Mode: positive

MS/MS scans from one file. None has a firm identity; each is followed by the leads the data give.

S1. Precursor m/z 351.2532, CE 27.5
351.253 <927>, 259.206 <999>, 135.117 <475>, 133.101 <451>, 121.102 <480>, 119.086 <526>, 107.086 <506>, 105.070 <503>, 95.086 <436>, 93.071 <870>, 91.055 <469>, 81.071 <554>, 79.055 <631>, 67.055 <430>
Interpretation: Ion C21H35O4+, likely [M+H]+ of C21H34O4; structure open. Estimated probability 0.93.
Annotated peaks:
- 67.055 = C5H7+
- 79.055 = C6H7+
- 81.071 = C6H9+
- 91.055 = C7H7+
- 93.071 = C7H9+
- 95.086 = C7H11+
- 105.070 = C8H9+
- 107.086 = C8H11+
- 119.086 = C9H11+
- 121.102 = C9H13+
- 133.101 = C10H13+
- 135.117 = C10H15+
- 259.206 = C18H27O+ (C3H8O3 lost)
- 351.253 = C21H35O4+ (precursor)

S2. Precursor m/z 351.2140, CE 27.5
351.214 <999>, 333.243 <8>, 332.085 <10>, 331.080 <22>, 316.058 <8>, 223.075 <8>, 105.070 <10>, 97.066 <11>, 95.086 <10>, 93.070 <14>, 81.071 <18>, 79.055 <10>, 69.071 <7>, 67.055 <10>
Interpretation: Low-mass fragments fit 105.070 C8H9+, 95.086 C7H11+, 93.070 C7H9+, 81.071 C6H9+, 69.071 C5H9+, 67.055 C5H7+.

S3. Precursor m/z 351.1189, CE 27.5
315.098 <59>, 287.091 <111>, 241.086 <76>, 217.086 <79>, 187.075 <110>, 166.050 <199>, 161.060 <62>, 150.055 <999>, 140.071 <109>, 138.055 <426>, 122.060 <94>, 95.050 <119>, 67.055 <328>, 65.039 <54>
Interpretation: Ion formula probably C16H19N2O7+. Estimated probability 0.68.
Annotated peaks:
- 65.039 = C5H5+
- 67.055 = C5H7+
- 95.050 = C6H7O+
- 122.060 = C7H8NO+
- 138.055 = C7H8NO2+
- 140.071 = C7H10NO2+
- 150.055 = C8H8NO2+
- 161.060 = C10H9O2+ (C6H10N2O5 lost)
- 166.050 = C8H8NO3+ (C8H11NO4 lost)
- 187.075 = C12H11O2+ (C4H8N2O5 lost)
- 217.086 = C13H13O3+ (C3H6N2O4 lost)
- 241.086 = C15H13O3+ (CH6N2O4 lost)
- 315.098 = C16H15N2O5+ (2 H2O lost)

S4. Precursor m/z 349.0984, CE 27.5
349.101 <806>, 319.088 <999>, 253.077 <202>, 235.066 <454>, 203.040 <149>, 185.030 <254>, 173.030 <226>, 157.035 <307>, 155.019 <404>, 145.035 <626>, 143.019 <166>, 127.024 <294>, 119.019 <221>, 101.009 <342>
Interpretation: Mass differences fit CH2O to 319.088, C6H10O4 to 203.040.

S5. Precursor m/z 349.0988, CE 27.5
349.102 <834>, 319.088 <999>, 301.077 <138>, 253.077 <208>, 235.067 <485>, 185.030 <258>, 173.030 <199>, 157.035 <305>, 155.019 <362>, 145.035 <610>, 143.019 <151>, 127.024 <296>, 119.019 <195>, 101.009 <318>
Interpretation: Mass differences fit CH2O to 319.088.

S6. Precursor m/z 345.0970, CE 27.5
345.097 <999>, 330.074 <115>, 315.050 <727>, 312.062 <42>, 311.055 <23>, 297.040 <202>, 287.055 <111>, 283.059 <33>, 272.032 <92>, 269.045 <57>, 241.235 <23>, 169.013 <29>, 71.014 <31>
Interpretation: [M+H]+ of C18H16O7; a weak lead is Tenaxin I, COc1c(OC)c(O)c2c(=O)cc(-c3ccccc3O)oc2c1OC or something close to it. Likely class: Flavonoids. Estimated probability 0.50.
Annotated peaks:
- 71.014 = C3H3O2+
- 269.045 = C15H9O5+ (C3H8O2 lost)
- 272.032 = C14H8O6+•
- 287.055 = C15H11O6+ (C3H6O lost)
- 297.040 = C16H9O6+ (C2H8O lost)
- 315.050 = C16H11O7+ (C2H6 lost)
- 330.074 = C17H14O7+•
- 345.097 = C18H17O7+ (precursor)
Chance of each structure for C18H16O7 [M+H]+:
- Xanthomicrol, COc1c(OC)c(O)c2c(=O)cc(-c3ccc(O)cc3)oc2c1OC (0.30)
- Tenaxin I, COc1c(OC)c(O)c2c(=O)cc(-c3ccccc3O)oc2c1OC (0.18)
- none of these (0.52)

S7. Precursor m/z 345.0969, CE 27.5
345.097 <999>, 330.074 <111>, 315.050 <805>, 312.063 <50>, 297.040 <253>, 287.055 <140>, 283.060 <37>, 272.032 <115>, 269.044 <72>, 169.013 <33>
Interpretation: [M+H]+ of C18H16O7; a weak lead is Tenaxin I, COc1c(OC)c(O)c2c(=O)cc(-c3ccccc3O)oc2c1OC or something close to it. Likely class: Flavonoids. Estimated probability 0.50.
Annotated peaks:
- 169.013 = C7H5O5+ (C11H12O2 lost)
- 269.044 = C15H9O5+ (C3H8O2 lost)
- 272.032 = C14H8O6+•
- 283.060 = C16H11O5+ (C2H6O2 lost)
- 287.055 = C15H11O6+ (C3H6O lost)
- 297.040 = C16H9O6+ (C2H8O lost)
- 315.050 = C16H11O7+ (C2H6 lost)
- 330.074 = C17H14O7+•
- 345.097 = C18H17O7+ (precursor)
Chance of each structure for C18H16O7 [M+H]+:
- Xanthomicrol, COc1c(OC)c(O)c2c(=O)cc(-c3ccc(O)cc3)oc2c1OC (0.30)
- Tenaxin I, COc1c(OC)c(O)c2c(=O)cc(-c3ccccc3O)oc2c1OC (0.18)
- none of these (0.52)

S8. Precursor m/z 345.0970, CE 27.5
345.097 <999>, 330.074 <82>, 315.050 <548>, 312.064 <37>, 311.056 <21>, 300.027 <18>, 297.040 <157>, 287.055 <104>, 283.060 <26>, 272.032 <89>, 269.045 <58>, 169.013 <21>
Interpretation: [M+H]+ of C18H16O7; a weak lead is Tenaxin I, COc1c(OC)c(O)c2c(=O)cc(-c3ccccc3O)oc2c1OC or something close to it. Likely class: Flavonoids. Estimated probability 0.50.
Annotated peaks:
- 269.045 = C15H9O5+ (C3H8O2 lost)
- 272.032 = C14H8O6+•
- 283.060 = C16H11O5+ (C2H6O2 lost)
- 287.055 = C15H11O6+ (C3H6O lost)
- 297.040 = C16H9O6+ (C2H8O lost)
- 315.050 = C16H11O7+ (C2H6 lost)
- 330.074 = C17H14O7+•
- 345.097 = C18H17O7+ (precursor)
Chance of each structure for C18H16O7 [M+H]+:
- Xanthomicrol, COc1c(OC)c(O)c2c(=O)cc(-c3ccc(O)cc3)oc2c1OC (0.30)
- Tenaxin I, COc1c(OC)c(O)c2c(=O)cc(-c3ccccc3O)oc2c1OC (0.18)
- none of these (0.52)

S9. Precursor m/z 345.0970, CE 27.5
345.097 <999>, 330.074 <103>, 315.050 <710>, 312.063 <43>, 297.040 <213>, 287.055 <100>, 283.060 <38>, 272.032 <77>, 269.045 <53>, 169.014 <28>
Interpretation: [M+H]+ of C18H16O7; a weak lead is Tenaxin I, COc1c(OC)c(O)c2c(=O)cc(-c3ccccc3O)oc2c1OC or something close to it. Likely class: Flavonoids. Estimated probability 0.50.
Annotated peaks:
- 269.045 = C15H9O5+ (C3H8O2 lost)
- 272.032 = C14H8O6+•
- 283.060 = C16H11O5+ (C2H6O2 lost)
- 287.055 = C15H11O6+ (C3H6O lost)
- 297.040 = C16H9O6+ (C2H8O lost)
- 315.050 = C16H11O7+ (C2H6 lost)
- 330.074 = C17H14O7+•
- 345.097 = C18H17O7+ (precursor)
Chance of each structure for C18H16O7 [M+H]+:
- Xanthomicrol, COc1c(OC)c(O)c2c(=O)cc(-c3ccc(O)cc3)oc2c1OC (0.30)
- Tenaxin I, COc1c(OC)c(O)c2c(=O)cc(-c3ccccc3O)oc2c1OC (0.18)
- none of these (0.52)

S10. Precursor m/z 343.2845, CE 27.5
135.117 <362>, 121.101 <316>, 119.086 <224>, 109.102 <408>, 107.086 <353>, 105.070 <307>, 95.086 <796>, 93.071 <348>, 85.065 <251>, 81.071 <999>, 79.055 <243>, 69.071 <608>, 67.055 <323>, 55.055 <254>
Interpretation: Ion C20H39O4+, likely [M+H]+ of C20H38O4; structure open. Estimated probability 0.76.
Annotated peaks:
- 55.055 = C4H7+
- 67.055 = C5H7+
- 69.071 = C5H9+
- 79.055 = C6H7+
- 81.071 = C6H9+
- 85.065 = C5H9O+
- 93.071 = C7H9+
- 95.086 = C7H11+
- 105.070 = C8H9+
- 107.086 = C8H11+
- 109.102 = C8H13+
- 119.086 = C9H11+
- 121.101 = C9H13+
- 135.117 = C10H15+

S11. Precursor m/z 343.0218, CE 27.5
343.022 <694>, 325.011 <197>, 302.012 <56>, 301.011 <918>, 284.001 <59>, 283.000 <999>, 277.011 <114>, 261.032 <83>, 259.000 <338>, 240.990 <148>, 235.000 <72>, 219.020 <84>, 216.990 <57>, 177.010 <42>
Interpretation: Reads as metal adduct ion. Estimated probability 0.54.

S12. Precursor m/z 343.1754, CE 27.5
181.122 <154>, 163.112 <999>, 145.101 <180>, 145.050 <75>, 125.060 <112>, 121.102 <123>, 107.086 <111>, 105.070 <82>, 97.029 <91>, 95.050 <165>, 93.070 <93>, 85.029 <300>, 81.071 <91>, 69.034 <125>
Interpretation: Ion C17H27O7+, likely [M+H]+ of C17H26O7; structure open. Estimated probability 0.75.
Annotated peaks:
- 69.034 = C4H5O+
- 81.071 = C6H9+
- 85.029 = C4H5O2+
- 93.070 = C7H9+
- 95.050 = C6H7O+
- 97.029 = C5H5O2+
- 105.070 = C8H9+
- 107.086 = C8H11+
- 121.102 = C9H13+
- 125.060 = C7H9O2+
- 145.050 = C6H9O4+ (C11H18O3 lost)
- 145.101 = C11H13+ (C6H14O7 lost)
- 163.112 = C11H15O+ (C6H12O6 lost)
- 181.122 = C11H17O2+ (C6H10O5 lost)
Chance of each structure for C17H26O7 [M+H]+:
- Jasmolone glucoside, CCC=CCC1=C(C)C(OC2OC(CO)C(O)C(O)C2O)CC1=O (0.13)
- none of these (0.87)

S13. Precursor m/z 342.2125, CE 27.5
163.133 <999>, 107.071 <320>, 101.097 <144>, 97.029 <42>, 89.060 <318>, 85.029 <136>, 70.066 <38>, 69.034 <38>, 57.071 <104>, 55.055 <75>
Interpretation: [M+NH4]+ of C14H28O8; probably CCCCOCCOCCOC1OC(CO)C(O)C(O)C1O or a near isomer. Likely class: Organooxygen compounds. Estimated probability 0.73.
Annotated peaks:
- 55.055 = C4H7+
- 57.071 = C4H9+
- 85.029 = C4H5O2+
- 89.060 = C4H9O2+
- 97.029 = C5H5O2+
- 101.097 = C6H13O+
- 107.071 = C4H11O3+
- 163.133 = C8H19O3+ (C6H13NO5 lost)
Chance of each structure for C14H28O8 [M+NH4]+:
- CCCCOCCOCCOC1OC(CO)C(O)C(O)C1O (0.73)
- none of these (0.27)

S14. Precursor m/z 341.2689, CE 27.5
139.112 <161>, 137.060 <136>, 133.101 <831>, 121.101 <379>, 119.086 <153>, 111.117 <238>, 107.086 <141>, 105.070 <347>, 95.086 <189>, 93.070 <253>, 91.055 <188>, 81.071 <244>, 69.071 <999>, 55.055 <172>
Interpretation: Ion C20H37O4+, likely [M+H]+ of C20H36O4; structure open. Estimated probability 0.85.
Annotated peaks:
- 55.055 = C4H7+
- 69.071 = C5H9+
- 81.071 = C6H9+
- 91.055 = C7H7+
- 93.070 = C7H9+
- 95.086 = C7H11+
- 105.070 = C8H9+
- 107.086 = C8H11+
- 111.117 = C8H15+
- 119.086 = C9H11+
- 121.101 = C9H13+
- 133.101 = C10H13+
- 137.060 = C8H9O2+
- 139.112 = C9H15O+

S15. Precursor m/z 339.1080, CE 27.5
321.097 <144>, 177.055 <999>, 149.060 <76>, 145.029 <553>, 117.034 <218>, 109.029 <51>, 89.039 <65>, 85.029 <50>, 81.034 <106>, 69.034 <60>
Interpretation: [M+H-H2O]+ of C16H20O9; a weak lead is HY-N2723, COc1cc(C=CC(=O)OCC2OC(O)C(O)C(O)C2O)ccc1O or something close to it. Estimated probability 0.51.
Annotated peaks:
- 69.034 = C4H5O+
- 81.034 = C5H5O+
- 85.029 = C4H5O2+
- 89.039 = C7H5+
- 109.029 = C6H5O2+
- 117.034 = C8H5O+
- 145.029 = C9H5O2+ (C7H14O6 lost)
- 149.060 = C9H9O2+ (C7H10O6 lost)
- 177.055 = C10H9O3+ (C6H10O5 lost)
- 321.097 = C16H17O7+ (H2O lost)
Chance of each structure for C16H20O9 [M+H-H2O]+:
- HY-N2723, COc1cc(C=CC(=O)OCC2OC(O)C(O)C(O)C2O)ccc1O (0.19)
- Feruloyl Hexoside, COc1cc(C=CC(=O)OC2OC(CO)C(O)C(O)C2O)ccc1O (0.14)
- none of these (0.67)

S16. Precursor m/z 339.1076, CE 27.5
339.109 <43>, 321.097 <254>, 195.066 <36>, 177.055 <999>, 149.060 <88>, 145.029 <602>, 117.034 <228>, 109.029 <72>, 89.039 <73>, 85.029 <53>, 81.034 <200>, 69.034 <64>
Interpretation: [M+H-H2O]+ of C16H20O9; a weak lead is HY-N2723, COc1cc(C=CC(=O)OCC2OC(O)C(O)C(O)C2O)ccc1O or something close to it. Likely class: Cinnamic acids and derivatives. Estimated probability 0.51.
Annotated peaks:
- 69.034 = C4H5O+
- 81.034 = C5H5O+
- 85.029 = C4H5O2+
- 89.039 = C7H5+
- 109.029 = C6H5O2+
- 117.034 = C8H5O+
- 145.029 = C9H5O2+ (C7H14O6 lost)
- 149.060 = C9H9O2+ (C7H10O6 lost)
- 177.055 = C10H9O3+ (C6H10O5 lost)
- 321.097 = C16H17O7+ (H2O lost)
- 339.109 = C16H19O8+ (precursor)
Chance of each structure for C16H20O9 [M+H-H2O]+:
- HY-N2723, COc1cc(C=CC(=O)OCC2OC(O)C(O)C(O)C2O)ccc1O (0.19)
- Feruloyl Hexoside, COc1cc(C=CC(=O)OC2OC(CO)C(O)C(O)C2O)ccc1O (0.14)
- none of these (0.67)

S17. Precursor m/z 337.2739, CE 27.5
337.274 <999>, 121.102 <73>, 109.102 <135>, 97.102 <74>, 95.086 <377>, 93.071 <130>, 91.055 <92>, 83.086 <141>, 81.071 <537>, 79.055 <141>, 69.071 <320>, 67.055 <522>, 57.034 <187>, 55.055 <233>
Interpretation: Probably MG 18:2, C21H38O4, as [M+H-H2O]+. Estimated probability 0.70.
Annotated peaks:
- 55.055 = C4H7+
- 57.034 = C3H5O+
- 67.055 = C5H7+
- 69.071 = C5H9+
- 79.055 = C6H7+
- 81.071 = C6H9+
- 83.086 = C6H11+
- 91.055 = C7H7+
- 93.071 = C7H9+
- 95.086 = C7H11+
- 97.102 = C7H13+
- 109.102 = C8H13+
- 121.102 = C9H13+
- 337.274 = C21H37O3+ (precursor)

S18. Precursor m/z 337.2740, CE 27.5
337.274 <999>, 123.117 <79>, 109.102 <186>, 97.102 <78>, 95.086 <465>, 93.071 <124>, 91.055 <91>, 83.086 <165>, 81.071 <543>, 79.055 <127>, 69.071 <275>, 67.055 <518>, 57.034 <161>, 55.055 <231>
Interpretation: Probably MG 18:2, C21H38O4, as [M+H-H2O]+. Estimated probability 0.70.
Annotated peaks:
- 55.055 = C4H7+
- 57.034 = C3H5O+
- 67.055 = C5H7+
- 69.071 = C5H9+
- 79.055 = C6H7+
- 81.071 = C6H9+
- 83.086 = C6H11+
- 91.055 = C7H7+
- 93.071 = C7H9+
- 95.086 = C7H11+
- 97.102 = C7H13+
- 109.102 = C8H13+
- 123.117 = C9H15+
- 337.274 = C21H37O3+ (precursor)

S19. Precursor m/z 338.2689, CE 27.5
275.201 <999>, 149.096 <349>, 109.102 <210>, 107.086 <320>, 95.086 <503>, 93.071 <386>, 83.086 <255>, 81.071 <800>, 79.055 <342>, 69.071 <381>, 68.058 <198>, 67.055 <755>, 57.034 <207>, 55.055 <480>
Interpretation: Low-mass fragments fit 149.096 C10H13O+, 109.102 C8H13+, 107.086 C8H11+, 95.086 C7H11+, 93.071 C7H9+, 83.086 C6H11+.

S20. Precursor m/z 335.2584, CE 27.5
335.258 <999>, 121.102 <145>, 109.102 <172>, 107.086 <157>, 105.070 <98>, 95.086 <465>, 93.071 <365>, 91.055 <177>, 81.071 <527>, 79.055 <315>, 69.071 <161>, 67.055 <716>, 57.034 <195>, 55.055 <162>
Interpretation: A weak lead: MG 18:3, C21H36O4, [M+H-H2O]+. Estimated probability 0.60.
Annotated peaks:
- 55.055 = C4H7+
- 57.034 = C3H5O+
- 67.055 = C5H7+
- 69.071 = C5H9+
- 79.055 = C6H7+
- 81.071 = C6H9+
- 91.055 = C7H7+
- 93.071 = C7H9+
- 95.086 = C7H11+
- 105.070 = C8H9+
- 107.086 = C8H11+
- 109.102 = C8H13+
- 121.102 = C9H13+
- 335.258 = C21H35O3+ (precursor)

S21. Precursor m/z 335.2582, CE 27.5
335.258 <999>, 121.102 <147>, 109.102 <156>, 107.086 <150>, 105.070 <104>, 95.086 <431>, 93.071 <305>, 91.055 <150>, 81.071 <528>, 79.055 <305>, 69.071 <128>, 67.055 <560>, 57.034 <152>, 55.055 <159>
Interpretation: A weak lead: MG 18:3, C21H36O4, [M+H-H2O]+. Estimated probability 0.60.
Annotated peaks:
- 55.055 = C4H7+
- 57.034 = C3H5O+
- 67.055 = C5H7+
- 69.071 = C5H9+
- 79.055 = C6H7+
- 81.071 = C6H9+
- 91.055 = C7H7+
- 93.071 = C7H9+
- 95.086 = C7H11+
- 105.070 = C8H9+
- 107.086 = C8H11+
- 109.102 = C8H13+
- 121.102 = C9H13+
- 335.258 = C21H35O3+ (precursor)

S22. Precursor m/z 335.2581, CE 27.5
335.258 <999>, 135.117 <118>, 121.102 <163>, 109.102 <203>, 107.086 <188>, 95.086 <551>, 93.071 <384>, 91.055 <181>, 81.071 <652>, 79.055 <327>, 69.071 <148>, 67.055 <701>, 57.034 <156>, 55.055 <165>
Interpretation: A weak lead: MG 18:3, C21H36O4, [M+H-H2O]+. Estimated probability 0.60.
Annotated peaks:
- 55.055 = C4H7+
- 57.034 = C3H5O+
- 67.055 = C5H7+
- 69.071 = C5H9+
- 79.055 = C6H7+
- 81.071 = C6H9+
- 91.055 = C7H7+
- 93.071 = C7H9+
- 95.086 = C7H11+
- 107.086 = C8H11+
- 109.102 = C8H13+
- 121.102 = C9H13+
- 135.117 = C10H15+
- 335.258 = C21H35O3+ (precursor)

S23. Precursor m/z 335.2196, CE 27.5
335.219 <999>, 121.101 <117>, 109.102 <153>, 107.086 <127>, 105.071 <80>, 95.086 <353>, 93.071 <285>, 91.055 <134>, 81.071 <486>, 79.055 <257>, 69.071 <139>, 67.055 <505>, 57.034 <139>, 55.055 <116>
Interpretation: Ion C18H32NaO4+, likely [M+Na]+ of C18H32O4; structure open. Estimated probability 0.76.
Annotated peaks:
- 55.055 = C4H7+
- 57.034 = C3H5O+
- 67.055 = C5H7+
- 69.071 = C5H9+
- 79.055 = C6H7+
- 81.071 = C6H9+
- 91.055 = C7H7+
- 93.071 = C7H9+
- 95.086 = C7H11+
- 105.071 = C8H9+
- 107.086 = C8H11+
- 109.102 = C8H13+
- 121.101 = C9H13+
- 335.219 = C18H32NaO4+ (precursor)

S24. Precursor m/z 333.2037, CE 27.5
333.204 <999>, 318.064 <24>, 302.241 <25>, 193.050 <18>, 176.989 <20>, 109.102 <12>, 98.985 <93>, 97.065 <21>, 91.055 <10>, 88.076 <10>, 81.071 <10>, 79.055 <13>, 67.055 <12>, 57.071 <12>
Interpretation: Ion formula probably C18H30NaO4+. Estimated probability 0.61.
Annotated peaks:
- 57.071 = C4H9+
- 67.055 = C5H7+
- 79.055 = C6H7+
- 81.071 = C6H9+
- 91.055 = C7H7+
- 97.065 = C6H9O+
- 109.102 = C8H13+
- 333.204 = C18H30NaO4+ (precursor)

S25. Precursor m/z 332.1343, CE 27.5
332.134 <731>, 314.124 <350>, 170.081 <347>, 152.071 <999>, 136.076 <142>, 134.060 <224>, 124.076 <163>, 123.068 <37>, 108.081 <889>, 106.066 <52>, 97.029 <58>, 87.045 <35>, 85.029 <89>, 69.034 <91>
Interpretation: [M+H]+ of C14H21NO8; a weak lead is Pyridoxine + O-Hex, Cc1ncc(COC2OC(CO)C(O)C(O)C2O)c(CO)c1O or something close to it. Likely class: Pyridines and derivatives. Estimated probability 0.68.
Annotated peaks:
- 69.034 = C4H5O+
- 85.029 = C4H5O2+
- 97.029 = C5H5O2+
- 106.066 = C7H8N+
- 108.081 = C7H10N+
- 124.076 = C7H10NO+
- 134.060 = C8H8NO+ (C6H14O7 lost)
- 136.076 = C8H10NO+ (C6H12O7 lost)
- 152.071 = C8H10NO2+ (C6H12O6 lost)
- 170.081 = C8H12NO3+ (C6H10O5 lost)
- 314.124 = C14H20NO7+ (H2O lost)
- 332.134 = C14H22NO8+ (precursor)
Chance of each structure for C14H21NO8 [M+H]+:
- Pyridoxine + O-Hex, Cc1ncc(COC2OC(CO)C(O)C(O)C2O)c(CO)c1O (0.24)
- Cc1ncc(COCC2OC(O)C(O)C(O)C2O)c(CO)c1O (0.06)
- Cc1ncc(COC2(CO)OC(CO)C(O)C2O)c(CO)c1O (0.04)
- none of these (0.66)

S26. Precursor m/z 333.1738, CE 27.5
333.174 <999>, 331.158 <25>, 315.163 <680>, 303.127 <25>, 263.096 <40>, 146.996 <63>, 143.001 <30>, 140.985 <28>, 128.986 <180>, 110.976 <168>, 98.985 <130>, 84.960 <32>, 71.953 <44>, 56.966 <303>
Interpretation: Likely calcium adduct ion: CaC18H29O3+. Estimated probability 0.52.

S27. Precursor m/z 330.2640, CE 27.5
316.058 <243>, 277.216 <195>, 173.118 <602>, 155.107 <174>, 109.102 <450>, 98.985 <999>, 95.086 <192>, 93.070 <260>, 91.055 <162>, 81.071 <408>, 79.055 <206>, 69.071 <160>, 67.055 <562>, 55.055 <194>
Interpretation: Ion formula C18H36NO4+; adduct and structure open. Estimated probability 0.99.
Annotated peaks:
- 55.055 = C4H7+
- 67.055 = C5H7+
- 69.071 = C5H9+
- 79.055 = C6H7+
- 81.071 = C6H9+
- 91.055 = C7H7+
- 93.070 = C7H9+
- 95.086 = C7H11+
- 109.102 = C8H13+
- 155.107 = C9H15O2+ (C9H21NO2 lost)
- 173.118 = C9H17O3+ (C9H19NO lost)
- 277.216 = C18H29O2+ (2 H2O + NH3 lost)

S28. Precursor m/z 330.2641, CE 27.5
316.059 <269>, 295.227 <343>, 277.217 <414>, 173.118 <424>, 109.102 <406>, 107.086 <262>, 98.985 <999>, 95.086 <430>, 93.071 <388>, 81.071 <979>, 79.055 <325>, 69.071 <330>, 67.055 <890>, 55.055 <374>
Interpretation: Ion C18H36NO4+, likely [M+NH4]+ of C18H32O4; structure open. Estimated probability 0.95.
Annotated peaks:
- 55.055 = C4H7+
- 67.055 = C5H7+
- 69.071 = C5H9+
- 79.055 = C6H7+
- 81.071 = C6H9+
- 93.071 = C7H9+
- 95.086 = C7H11+
- 107.086 = C8H11+
- 109.102 = C8H13+
- 173.118 = C9H17O3+ (C9H19NO lost)
- 277.217 = C18H29O2+ (2 H2O + NH3 lost)
- 295.227 = C18H31O3+ (H2O + NH3 lost)

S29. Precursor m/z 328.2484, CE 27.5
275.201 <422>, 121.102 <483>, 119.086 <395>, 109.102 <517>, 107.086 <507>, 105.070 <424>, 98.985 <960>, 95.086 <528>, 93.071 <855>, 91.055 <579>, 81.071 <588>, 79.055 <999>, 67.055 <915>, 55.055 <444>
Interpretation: Ion C18H34NO4+, likely [M+NH4]+ of C18H30O4; structure open. Estimated probability 0.88.
Annotated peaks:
- 55.055 = C4H7+
- 67.055 = C5H7+
- 79.055 = C6H7+
- 81.071 = C6H9+
- 91.055 = C7H7+
- 93.071 = C7H9+
- 95.086 = C7H11+
- 105.070 = C8H9+
- 107.086 = C8H11+
- 109.102 = C8H13+
- 119.086 = C9H11+
- 121.102 = C9H13+
- 275.201 = C18H27O2+ (2 H2O + NH3 lost)
